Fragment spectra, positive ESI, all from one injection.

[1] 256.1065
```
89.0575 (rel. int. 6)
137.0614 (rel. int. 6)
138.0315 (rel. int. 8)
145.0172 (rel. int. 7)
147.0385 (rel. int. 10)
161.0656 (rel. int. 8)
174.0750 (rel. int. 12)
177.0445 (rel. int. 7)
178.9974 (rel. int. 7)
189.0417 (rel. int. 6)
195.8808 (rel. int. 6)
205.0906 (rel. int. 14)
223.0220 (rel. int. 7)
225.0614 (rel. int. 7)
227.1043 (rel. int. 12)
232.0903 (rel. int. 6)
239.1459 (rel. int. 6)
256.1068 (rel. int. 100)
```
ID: Ion formula probably C13H19ClNO2+. This scan alone may not settle the call. Retention 174 s.

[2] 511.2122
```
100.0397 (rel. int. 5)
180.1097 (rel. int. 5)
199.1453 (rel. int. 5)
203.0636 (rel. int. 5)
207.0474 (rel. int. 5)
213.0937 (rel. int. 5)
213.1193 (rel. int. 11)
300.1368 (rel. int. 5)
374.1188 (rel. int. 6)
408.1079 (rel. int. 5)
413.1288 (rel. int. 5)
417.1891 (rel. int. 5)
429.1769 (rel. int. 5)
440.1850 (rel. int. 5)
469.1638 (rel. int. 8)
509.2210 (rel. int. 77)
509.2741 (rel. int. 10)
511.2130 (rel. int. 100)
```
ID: Ion formula probably C26H37Cl2N2O4+. This ion alone may not settle the call. Retention 174 s.

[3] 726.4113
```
89.0593 (rel. int. 40) [C4H9O2+]
126.0536 (rel. int. 6)
133.0846 (rel. int. 38) [C6H13O3+]
138.0534 (rel. int. 11)
177.1132 (rel. int. 31)
186.0752 (rel. int. 6) [C8H12NO4+]
204.0846 (rel. int. 9) [C8H14NO5+]
221.1313 (rel. int. 8) [C17H17+]
420.6955 (rel. int. 6)
488.8257 (rel. int. 5)
503.3203 (rel. int. 5)
547.3322 (rel. int. 50) [C24H51O13+]
548.3383 (rel. int. 17)
569.3124 (rel. int. 10)
570.3273 (rel. int. 7)
615.3459 (rel. int. 5)
708.3079 (rel. int. 6)
726.4131 (rel. int. 100) [C30H64NO18+ (precursor)]
```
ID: Ion formula probably C30H64NO18+. This ion alone may not settle the call. Retention 175 s.

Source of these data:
Sample origin: Homo sapiens
Instrument: maXis
Study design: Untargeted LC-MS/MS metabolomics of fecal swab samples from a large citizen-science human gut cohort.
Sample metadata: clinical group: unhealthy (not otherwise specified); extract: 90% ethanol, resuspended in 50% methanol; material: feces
Title: AmericanGut3K dataset
Accession: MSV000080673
